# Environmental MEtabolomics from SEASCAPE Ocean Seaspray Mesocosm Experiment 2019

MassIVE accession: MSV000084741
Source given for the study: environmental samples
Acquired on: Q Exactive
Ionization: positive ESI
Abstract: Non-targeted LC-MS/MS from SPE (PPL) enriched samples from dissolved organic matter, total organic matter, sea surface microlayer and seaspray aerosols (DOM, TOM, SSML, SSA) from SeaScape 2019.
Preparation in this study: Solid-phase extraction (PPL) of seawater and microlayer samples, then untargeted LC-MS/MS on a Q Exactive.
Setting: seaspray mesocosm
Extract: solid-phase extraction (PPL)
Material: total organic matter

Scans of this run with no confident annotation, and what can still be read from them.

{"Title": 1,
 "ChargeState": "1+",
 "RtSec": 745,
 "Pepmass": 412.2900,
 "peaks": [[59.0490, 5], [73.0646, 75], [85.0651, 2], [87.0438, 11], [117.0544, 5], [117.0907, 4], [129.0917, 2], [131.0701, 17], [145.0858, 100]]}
Ion formula probably C19H42NO8+.
Annotated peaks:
m/z 59.0490 C3H7O+
m/z 73.0646 C4H9O+
m/z 87.0438 C4H7O2+
m/z 117.0544 C5H9O3+
m/z 131.0701 C6H11O3+
m/z 145.0858 C7H13O3+

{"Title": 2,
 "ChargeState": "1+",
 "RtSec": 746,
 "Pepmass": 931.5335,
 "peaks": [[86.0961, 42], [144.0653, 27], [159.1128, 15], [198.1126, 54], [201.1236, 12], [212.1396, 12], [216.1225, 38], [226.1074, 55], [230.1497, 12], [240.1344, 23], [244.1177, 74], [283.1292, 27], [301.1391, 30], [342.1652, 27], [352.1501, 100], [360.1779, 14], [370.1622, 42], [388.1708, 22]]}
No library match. No confident formula. By mass alone: 159.1128 C7H15N2O2+, 144.0653 C6H10NO3+, 86.0961 C5H12N+.

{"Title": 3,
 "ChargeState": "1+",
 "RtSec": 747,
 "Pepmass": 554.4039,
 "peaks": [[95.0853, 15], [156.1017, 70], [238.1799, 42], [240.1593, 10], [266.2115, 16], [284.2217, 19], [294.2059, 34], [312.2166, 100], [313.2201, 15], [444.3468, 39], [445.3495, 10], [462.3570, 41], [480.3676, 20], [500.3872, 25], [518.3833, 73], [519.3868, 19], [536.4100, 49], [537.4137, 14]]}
Ion formula probably C31H56NO7+.
Annotated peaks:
m/z 95.0853 C7H11+
m/z 156.1017 C8H14NO2+
m/z 238.1799 C14H24NO2+
m/z 240.1593 C13H22NO3+
m/z 266.2115 C16H28NO2+
m/z 284.2217 C16H30NO3+
m/z 294.2059 C17H28NO3+
m/z 312.2166 C17H30NO4+
m/z 444.3468 C28H46NO3+ (loss of C3H10O4)
m/z 462.3570 C28H48NO4+ (loss of C3H8O3)
m/z 480.3676 C28H50NO5+ (loss of C3H6O2)
m/z 518.3833 C31H52NO5+ (loss of 2 H2O)

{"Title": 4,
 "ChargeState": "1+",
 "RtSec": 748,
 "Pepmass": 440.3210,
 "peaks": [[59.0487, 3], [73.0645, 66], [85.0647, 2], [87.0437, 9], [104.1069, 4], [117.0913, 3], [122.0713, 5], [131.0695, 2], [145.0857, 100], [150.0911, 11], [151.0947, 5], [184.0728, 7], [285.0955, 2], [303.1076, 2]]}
Likely formula C21H42O8 ([M+NH4]+, ion C21H46NO8+).
Annotated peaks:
m/z 73.0645 C4H9O+
m/z 87.0437 C4H7O2+
m/z 145.0857 C7H13O3+
m/z 150.0911 C9H12NO+

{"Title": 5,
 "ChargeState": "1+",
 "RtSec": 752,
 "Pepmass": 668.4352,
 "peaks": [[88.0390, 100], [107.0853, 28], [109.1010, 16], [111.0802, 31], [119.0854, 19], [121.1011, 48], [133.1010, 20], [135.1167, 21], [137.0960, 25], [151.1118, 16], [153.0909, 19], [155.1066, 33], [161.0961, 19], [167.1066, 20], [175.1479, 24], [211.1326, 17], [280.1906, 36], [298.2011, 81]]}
Ion formula probably C36H62NO10+.
Annotated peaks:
m/z 88.0390 C3H6NO2+
m/z 107.0853 C8H11+
m/z 109.1010 C8H13+
m/z 111.0802 C7H11O+
m/z 119.0854 C9H11+
m/z 121.1011 C9H13+
m/z 133.1010 C10H13+
m/z 135.1167 C10H15+
m/z 137.0960 C9H13O+
m/z 151.1118 C10H15O+
m/z 153.0909 C9H13O2+
m/z 155.1066 C9H15O2+
m/z 161.0961 C11H13O+
m/z 167.1066 C10H15O2+
m/z 175.1479 C13H19+
m/z 211.1326 C12H19O3+
m/z 280.1906 C16H26NO3+
m/z 298.2011 C16H28NO4+

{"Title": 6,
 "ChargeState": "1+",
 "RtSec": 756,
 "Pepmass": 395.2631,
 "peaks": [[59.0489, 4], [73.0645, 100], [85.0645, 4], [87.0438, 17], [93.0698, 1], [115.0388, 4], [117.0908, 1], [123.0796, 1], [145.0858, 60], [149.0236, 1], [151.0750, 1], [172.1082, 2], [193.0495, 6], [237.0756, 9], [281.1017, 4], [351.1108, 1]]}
Ion formula probably C19H39O8+.
Annotated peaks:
m/z 73.0645 C4H9O+
m/z 87.0438 C4H7O2+
m/z 115.0388 C5H7O3+
m/z 145.0858 C7H13O3+

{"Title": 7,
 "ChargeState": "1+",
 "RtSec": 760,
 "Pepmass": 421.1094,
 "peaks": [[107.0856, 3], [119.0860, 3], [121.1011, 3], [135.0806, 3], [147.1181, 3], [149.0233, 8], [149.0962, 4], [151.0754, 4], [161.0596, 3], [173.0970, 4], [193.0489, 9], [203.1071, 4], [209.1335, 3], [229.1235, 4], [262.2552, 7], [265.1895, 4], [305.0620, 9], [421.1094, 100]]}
Likely formula C18H22O10 ([M+Na]+, ion C18H22NaO10+). Another ion of the same compound would help confirm this.
Annotated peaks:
m/z 107.0856 C8H11+
m/z 119.0860 C9H11+
m/z 121.1011 C9H13+
m/z 135.0806 C9H11O+
m/z 149.0233 C8H5O3+
m/z 149.0962 C10H13O+
m/z 151.0754 C9H11O2+
m/z 161.0596 C10H9O2+
m/z 193.0489 C10H9O4+
m/z 203.1071 C13H15O2+
m/z 305.0620 C13H14NaO7+ (loss of C5H8O3)
m/z 421.1094 precursor

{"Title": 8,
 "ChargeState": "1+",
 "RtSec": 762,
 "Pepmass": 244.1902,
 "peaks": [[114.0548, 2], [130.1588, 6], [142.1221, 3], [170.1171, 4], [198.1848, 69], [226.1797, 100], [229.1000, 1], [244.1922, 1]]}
[M+H]+ of C13H25NO3; best candidate, uncertain: 5-(dibutylamino)-5-oxopentanoic acid, CCCCN(CCCC)C(=O)CCCC(=O)O. Class: Fatty Acyls.
Structure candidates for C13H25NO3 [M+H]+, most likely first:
5-(dibutylamino)-5-oxopentanoic acid, CCCCN(CCCC)C(=O)CCCC(=O)O, p=52%
5-[bis(2-methylpropyl)amino]-5-oxopentanoic acid, CC(C)CN(CC(C)C)C(=O)CCCC(=O)O, p=5%
not listed, p=43%
Annotated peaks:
m/z 130.1588 C8H20N+ (loss of C5H6O3)
m/z 170.1171 C9H16NO2+ (loss of C4H10O)
m/z 198.1848 C12H24NO+ (loss of CH2O2)
m/z 226.1797 C13H24NO2+ (loss of H2O)
m/z 244.1922 precursor
